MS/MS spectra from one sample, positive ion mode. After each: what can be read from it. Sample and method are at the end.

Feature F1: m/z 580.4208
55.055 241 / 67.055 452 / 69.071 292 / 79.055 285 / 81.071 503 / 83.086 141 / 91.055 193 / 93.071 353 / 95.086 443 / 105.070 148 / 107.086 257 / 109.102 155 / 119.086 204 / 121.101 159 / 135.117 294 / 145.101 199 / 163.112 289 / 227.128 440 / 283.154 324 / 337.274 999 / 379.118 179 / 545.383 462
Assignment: Tentative composition C33H58NO7+. Collision energy 27.5.
Peak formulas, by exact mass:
  55.055: C4H7+
  67.055: C5H7+
  69.071: C5H9+
  79.055: C6H7+
  81.071: C6H9+
  83.086: C6H11+
  91.055: C7H7+
  93.071: C7H9+
  95.086: C7H11+
  105.070: C8H9+
  107.086: C8H11+
  109.102: C8H13+
  119.086: C9H11+
  121.101: C9H13+
  135.117: C10H15+
  145.101: C11H13+
  163.112: C11H15O+
  227.128: C12H19O4+
  283.154: C15H23O5+
  337.274: C21H37O3+
  545.383: C33H53O6+

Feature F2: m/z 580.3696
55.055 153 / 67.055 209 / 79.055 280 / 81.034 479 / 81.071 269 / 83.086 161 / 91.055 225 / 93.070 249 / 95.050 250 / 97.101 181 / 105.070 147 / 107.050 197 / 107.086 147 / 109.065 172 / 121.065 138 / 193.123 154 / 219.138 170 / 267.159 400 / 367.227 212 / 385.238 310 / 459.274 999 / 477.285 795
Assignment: Fragments with one fitting formula: 121.065 C8H9O+, 109.065 C7H9O+, 107.086 C8H11+, 107.050 C7H7O+, 105.070 C8H9+, 97.101 C7H13+, 95.050 C6H7O+, 93.070 C7H9+. Formula: undetermined. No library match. Collision energy 27.5.

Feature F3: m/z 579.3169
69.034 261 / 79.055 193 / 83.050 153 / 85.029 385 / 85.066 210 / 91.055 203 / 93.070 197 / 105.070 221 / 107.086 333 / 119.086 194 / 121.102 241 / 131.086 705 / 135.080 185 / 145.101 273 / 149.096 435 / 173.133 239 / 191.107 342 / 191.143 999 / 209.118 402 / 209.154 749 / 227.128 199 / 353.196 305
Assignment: Tentative composition C31H47O10+. (p = 0.78). Collision energy 27.5.
Peak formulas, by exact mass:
  69.034: C4H5O+
  79.055: C6H7+
  83.050: C5H7O+
  85.029: C4H5O2+
  85.066: C5H9O+
  91.055: C7H7+
  93.070: C7H9+
  105.070: C8H9+
  107.086: C8H11+
  119.086: C9H11+
  121.102: C9H13+
  131.086: C10H11+
  135.080: C9H11O+
  145.101: C11H13+
  149.096: C10H13O+
  173.133: C13H17+
  191.107: C12H15O2+
  191.143: C13H19O+
  209.118: C12H17O3+
  209.154: C13H21O2+
  227.128: C12H19O4+
  353.196: C19H29O6+

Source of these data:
Species named by the depositors: Amorpha fruticosa
Mass spectrometer: Q Exactive
Title: Reference metabolome of Amorpha fruticosa, several tissues, redundant spectra removed
